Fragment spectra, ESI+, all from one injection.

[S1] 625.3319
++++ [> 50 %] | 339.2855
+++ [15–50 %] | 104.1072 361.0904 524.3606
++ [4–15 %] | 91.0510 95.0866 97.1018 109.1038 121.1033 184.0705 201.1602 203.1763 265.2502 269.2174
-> By mass alone: 104.1072 C5H14NO+, 97.1018 C7H13+, 95.0866 C7H11+. The spectrum may be mixed. RT = 3.1 min

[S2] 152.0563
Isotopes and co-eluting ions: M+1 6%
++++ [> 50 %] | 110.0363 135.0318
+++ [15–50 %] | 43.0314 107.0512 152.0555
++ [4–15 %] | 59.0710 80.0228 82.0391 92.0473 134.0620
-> Composition C5H6N5O+; not identified further. This scan alone may not settle the call. RT = 3.2 min

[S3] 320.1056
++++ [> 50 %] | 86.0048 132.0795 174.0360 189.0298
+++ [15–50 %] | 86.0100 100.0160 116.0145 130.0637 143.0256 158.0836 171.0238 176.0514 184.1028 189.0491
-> Likely formula C15H17N3O3S ([M+H]+, ion C15H18N3O3S+). RT = 3.1 min.
Peak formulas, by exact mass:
- 86.0048 = C3H4NS+
- 130.0637 = C9H8N+
- 132.0795 = C9H10N+
- 174.0360 = C10H8NS+
- 176.0514 = C10H10NS+
- 189.0298 = C9H5N2O3+
- 189.0491 = C10H9N2S+
Chance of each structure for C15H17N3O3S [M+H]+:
- O=C(O)CNC(=O)C1CSC(Cc2c[nH]c3ccccc23)N1 (in silico), p=0.22
- none of these, p=0.78

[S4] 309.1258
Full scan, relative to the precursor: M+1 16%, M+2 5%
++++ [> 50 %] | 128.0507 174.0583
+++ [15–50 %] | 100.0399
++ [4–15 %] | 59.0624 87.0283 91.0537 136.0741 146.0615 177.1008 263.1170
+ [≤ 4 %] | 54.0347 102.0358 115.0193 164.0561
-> [M+H]+ of C15H20N2O3S, probably benzylpenilloic acid, CC1(C)SC(CNC(=O)Cc2ccccc2)NC1C(=O)O. Class: Carboxylic acids and derivatives. RT = 3.1 min.
Peak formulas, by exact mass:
- 91.0537 = C7H7+ benzyl/tropylium
- 100.0399 = C4H6NO2+
- 128.0507 = C9H6N+
- 174.0583 = C7H12NO2S+ (piece *CC1NC(C(=O)O)C(C)(C)S1)
- 177.1008 = C10H13N2O+
Chance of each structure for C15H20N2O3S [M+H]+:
- benzylpenilloic acid, CC1(C)SC(CNC(=O)Cc2ccccc2)NC1C(=O)O, p=0.78
- none of these, p=0.22

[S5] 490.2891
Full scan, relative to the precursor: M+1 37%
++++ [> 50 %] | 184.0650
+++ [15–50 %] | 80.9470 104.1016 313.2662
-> A weak lead: LPC 14:0, C22H46NO7P, [M+Na]+. Another ion of the same compound would help confirm this. RT = 3.1 min

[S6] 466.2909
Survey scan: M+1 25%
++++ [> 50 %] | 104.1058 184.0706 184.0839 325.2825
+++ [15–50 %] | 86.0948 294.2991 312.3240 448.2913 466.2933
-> Tentative composition C22H45NO7P+. RT = 3.2 min

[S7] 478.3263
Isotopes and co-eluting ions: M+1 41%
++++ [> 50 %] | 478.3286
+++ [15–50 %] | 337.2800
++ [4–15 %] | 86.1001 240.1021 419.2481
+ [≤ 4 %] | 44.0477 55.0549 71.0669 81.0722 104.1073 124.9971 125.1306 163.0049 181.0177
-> Tentative composition C24H49NO6P+. This scan alone may not settle the call. RT = 3.2 min

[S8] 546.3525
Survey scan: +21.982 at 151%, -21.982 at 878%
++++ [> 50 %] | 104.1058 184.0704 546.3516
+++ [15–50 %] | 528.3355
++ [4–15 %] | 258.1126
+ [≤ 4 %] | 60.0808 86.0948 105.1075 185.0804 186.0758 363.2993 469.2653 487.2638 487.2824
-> Tentative composition C26H54NNaO7P+. Class: Glycerophospholipids. RT = 3.1 min.
Peak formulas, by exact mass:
- 104.1058 = C5H14NO+
- 546.3516 = C26H54NNaO7P+ (precursor)

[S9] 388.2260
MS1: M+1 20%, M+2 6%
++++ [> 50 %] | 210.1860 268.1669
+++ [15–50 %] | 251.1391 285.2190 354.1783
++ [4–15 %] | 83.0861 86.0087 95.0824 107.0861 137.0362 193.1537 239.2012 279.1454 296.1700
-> Candidate ion formulas, none certain: C18H34N3O4S+, score 0.11. By mass alone: 107.0861 C8H11+, 83.0861 C6H11+. RT = 3.2 min

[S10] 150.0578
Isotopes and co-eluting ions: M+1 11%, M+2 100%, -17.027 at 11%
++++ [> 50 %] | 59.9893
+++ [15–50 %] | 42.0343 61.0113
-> Tentative composition C5H12NO2S+. RT = 3.2 min.
Peak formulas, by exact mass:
- 42.0343 = C2H4N+
- 59.9893 = CH2NS+
- 61.0113 = C2H5S+
Chance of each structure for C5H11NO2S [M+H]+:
- CN(CCS)CC(=O)O (in silico), p=0.07
- Methionine, CSCCC(N)C(=O)O, p=0.05
- none of these, p=0.88

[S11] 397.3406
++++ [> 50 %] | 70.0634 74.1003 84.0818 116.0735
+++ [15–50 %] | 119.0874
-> Tentative composition C23H45N2O3+. This scan alone may not settle the call. Some main peaks are unassigned, so the spectrum may be mixed. The spectrum may be mixed. RT = 3.2 min

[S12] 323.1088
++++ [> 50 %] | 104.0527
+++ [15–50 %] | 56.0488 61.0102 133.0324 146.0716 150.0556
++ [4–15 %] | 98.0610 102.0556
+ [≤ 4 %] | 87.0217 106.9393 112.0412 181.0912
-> [M+H]+ of C12H22N2O4S2; probably CSCCC(NC(=O)C(CCSC)NC(C)=O)C(=O)O or a near isomer. Class: Carboxylic acids and derivatives. RT = 3.2 min.
Peak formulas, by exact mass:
- 56.0488 = C3H6N+
- 61.0102 = C2H5S+
- 98.0610 = C5H8NO+
- 102.0556 = C4H8NO2+
- 104.0527 = C4H10NS+
- 133.0324 = C5H9O2S+
- 150.0556 = C8H8NO2+
Chance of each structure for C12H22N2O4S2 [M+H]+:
- CSCCC(NC(=O)C(CCSC)NC(C)=O)C(=O)O, p=0.75
- none of these, p=0.25

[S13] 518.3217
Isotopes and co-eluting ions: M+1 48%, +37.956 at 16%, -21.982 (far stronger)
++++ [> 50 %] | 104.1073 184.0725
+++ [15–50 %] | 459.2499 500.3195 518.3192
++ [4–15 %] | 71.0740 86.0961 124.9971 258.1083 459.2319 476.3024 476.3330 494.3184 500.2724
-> Likely formula C26H48NO7P ([M+H]+, ion C26H49NO7P+). Class: Glycerophospholipids. RT = 3.2 min.
Peak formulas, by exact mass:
- 86.0961 = C5H12N+
- 104.1073 = C5H14NO+
- 184.0725 = C5H15NO4P+
- 258.1083 = C8H21NO6P+
- 459.2499 = C23H40O7P+
- 518.3192 = C26H49NO7P+ (precursor)

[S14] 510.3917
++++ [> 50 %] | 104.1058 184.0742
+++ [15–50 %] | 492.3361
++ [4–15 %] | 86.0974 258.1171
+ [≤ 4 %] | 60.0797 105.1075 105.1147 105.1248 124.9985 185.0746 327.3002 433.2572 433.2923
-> Likely the lipid LPC O-18:0 (C26H56NO6P, [M+H]+). RT = 3.1 min.
Peak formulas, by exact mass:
- 86.0974 = C5H12N+
- 104.1058 = C5H14NO+

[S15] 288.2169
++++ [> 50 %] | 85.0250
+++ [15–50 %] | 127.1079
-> Composition C15H30NO4+; not identified further. This scan alone may not settle the call. Some main peaks are unassigned, so the spectrum may be mixed. RT = 3.2 min

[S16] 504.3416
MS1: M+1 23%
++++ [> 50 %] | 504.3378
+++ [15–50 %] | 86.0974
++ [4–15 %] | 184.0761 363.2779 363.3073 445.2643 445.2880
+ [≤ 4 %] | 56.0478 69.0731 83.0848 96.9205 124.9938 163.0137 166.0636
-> By mass alone: 86.0974 C5H12N+, 83.0848 C6H11+. RT = 3.1 min

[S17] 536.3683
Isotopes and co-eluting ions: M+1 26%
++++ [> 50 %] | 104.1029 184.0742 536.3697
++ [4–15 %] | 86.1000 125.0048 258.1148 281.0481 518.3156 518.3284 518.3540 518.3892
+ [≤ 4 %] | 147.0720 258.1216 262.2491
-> Composition C27H55NO7P+; not identified further. This scan alone may not settle the call. RT = 3.1 min

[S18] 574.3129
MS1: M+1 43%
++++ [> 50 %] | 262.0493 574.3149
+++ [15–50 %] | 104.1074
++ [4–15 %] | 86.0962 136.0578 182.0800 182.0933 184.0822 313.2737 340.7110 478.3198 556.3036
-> Candidate ion formulas, none certain: C28H49NO9P+, score 0.78; C30H44N3O8+, score 0.13. If right, neutral C28H48NO9P, [M+H]+. If C28H49NO9P+: assigned ions: 556.3036 C28H47NO8P+, 478.3198 C27H44NO6+, 313.2737 C19H37O3+, 184.0822 C5H14NO6+, 182.0933 C6H17NO3P+, 182.0800 C9H12NO3+, 104.1074 C5H14NO+, 86.0962 C5H12N+. RT = 3.1 min

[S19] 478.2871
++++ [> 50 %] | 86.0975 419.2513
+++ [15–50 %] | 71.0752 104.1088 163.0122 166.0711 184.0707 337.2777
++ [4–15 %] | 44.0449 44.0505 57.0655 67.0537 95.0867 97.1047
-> Tentative composition C23H45NO7P+. This scan alone may not settle the call. The spectrum may be mixed. RT = 3.1 min

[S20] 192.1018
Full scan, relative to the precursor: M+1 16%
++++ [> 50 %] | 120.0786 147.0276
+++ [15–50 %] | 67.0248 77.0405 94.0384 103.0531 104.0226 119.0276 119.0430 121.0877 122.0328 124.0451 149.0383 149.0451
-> Tentative composition C11H14NO2+. This scan alone may not settle the call. Some main peaks are unassigned, so the spectrum may be mixed. RT = 3.2 min

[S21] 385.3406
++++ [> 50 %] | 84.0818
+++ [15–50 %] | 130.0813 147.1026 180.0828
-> [M+H]+ of C22H44N2O3; probably Lys-C16:0, CCCCCCCCCCCCCCCC(=O)NC(CCCCN)C(=O)O or a near isomer. Class: Carboxylic acids and derivatives. This scan alone may not settle the call. The spectrum may be mixed. RT = 3.2 min.
Peak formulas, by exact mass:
- 84.0818 = C5H10N+
- 147.1026 = C7H15O3+
Chance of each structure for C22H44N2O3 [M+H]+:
- Lys-C16:0, CCCCCCCCCCCCCCCC(=O)NC(CCCCN)C(=O)O, p=0.71
- 2-amino-6-(hexadecanoylamino)hexanoic acid, CCCCCCCCCCCCCCCC(=O)NCCCCC(N)C(=O)O, p=0.03
- none of these, p=0.26

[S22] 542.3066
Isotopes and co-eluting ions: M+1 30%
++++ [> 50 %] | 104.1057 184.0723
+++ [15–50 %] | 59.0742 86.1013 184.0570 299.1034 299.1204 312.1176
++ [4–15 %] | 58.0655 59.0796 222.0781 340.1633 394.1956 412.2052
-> By mass alone: 104.1057 C5H14NO+, 58.0655 C3H8N+. RT = 3.2 min

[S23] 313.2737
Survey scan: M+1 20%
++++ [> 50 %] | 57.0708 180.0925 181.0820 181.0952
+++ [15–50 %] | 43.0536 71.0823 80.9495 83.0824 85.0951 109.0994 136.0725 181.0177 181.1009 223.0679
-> Composition C19H37O3+; not identified further. Possibly formed in the source. Some main peaks are unassigned, so the spectrum may be mixed. RT = 3.2 min

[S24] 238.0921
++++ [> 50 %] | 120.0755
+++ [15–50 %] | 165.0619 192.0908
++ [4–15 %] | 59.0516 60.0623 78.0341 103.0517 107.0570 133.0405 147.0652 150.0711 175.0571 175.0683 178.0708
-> Tentative composition C9H12N5O3+. This scan alone may not settle the call. RT = 3.1 min

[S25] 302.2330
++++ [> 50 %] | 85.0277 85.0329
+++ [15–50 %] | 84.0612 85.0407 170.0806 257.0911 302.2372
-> Tentative composition C16H32NO4+. This scan alone may not settle the call. Some main peaks are unassigned, so the spectrum may be mixed. RT = 3.2 min

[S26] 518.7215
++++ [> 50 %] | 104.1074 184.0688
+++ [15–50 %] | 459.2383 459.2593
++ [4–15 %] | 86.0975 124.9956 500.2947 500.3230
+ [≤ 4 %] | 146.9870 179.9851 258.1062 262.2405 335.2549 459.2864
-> By mass alone: 104.1074 C5H14NO+, 86.0975 C5H12N+. RT = 3.1 min

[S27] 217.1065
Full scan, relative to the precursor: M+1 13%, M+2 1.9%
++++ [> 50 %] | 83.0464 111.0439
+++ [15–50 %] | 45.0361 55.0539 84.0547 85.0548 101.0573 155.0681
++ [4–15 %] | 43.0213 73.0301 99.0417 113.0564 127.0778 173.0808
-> Tentative composition C10H17O5+. This scan alone may not settle the call. Some main peaks are unassigned, so the spectrum may be mixed. RT = 3.2 min

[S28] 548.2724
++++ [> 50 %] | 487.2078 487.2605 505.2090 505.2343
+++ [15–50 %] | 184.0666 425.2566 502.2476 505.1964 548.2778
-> A weak lead: LPE 22:6, C27H44NO7P, [M+Na]+. Another ion of the same compound would help confirm this. RT = 3.2 min.
Peak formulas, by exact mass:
- 487.2605 = C26H41NaO5P+
- 505.2343 = C25H39NaO7P+
- 548.2778 = C27H44NNaO7P+ (precursor)

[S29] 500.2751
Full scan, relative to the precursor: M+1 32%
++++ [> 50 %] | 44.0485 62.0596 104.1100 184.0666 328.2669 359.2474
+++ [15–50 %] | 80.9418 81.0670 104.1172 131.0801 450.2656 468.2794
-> Tentative composition C23H44NNaO7P+. Another ion of the same compound would help confirm this. RT = 3.2 min

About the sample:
Species: Homo sapiens
Mass spectrometer: ABI Sciex 6600 TripleTOF
Material: Cultured cells
Strain: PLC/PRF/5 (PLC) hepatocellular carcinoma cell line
Genotype: circLARP2 knockout
Sample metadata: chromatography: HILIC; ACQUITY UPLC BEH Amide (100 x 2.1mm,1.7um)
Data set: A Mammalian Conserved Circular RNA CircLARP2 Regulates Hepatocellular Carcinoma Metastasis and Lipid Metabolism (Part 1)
